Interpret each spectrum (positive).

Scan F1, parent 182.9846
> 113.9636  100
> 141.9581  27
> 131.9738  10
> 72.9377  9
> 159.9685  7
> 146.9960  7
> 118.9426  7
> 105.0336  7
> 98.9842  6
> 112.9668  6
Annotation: Reads as inorganic or metal-containing ion. Retention 1.3 min.

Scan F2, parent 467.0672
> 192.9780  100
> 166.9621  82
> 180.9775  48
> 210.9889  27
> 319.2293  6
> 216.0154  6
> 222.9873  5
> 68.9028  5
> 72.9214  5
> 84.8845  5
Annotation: Reads as inorganic or metal-containing ion. Retention 1.5 min.

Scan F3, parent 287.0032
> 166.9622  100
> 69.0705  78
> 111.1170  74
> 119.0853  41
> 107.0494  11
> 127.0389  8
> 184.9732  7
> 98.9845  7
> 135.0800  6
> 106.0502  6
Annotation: Fragments with one fitting formula: 69.0705 C5H9+. No formula scored well. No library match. Retention 1.5 min.

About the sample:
The study covers: Bacteria, Fungi
Instrument: Q Exactive Plus
Preparation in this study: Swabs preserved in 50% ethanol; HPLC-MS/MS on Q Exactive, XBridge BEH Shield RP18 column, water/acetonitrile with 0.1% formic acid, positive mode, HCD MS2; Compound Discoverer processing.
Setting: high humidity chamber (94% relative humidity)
Material: building material coupon swab
Data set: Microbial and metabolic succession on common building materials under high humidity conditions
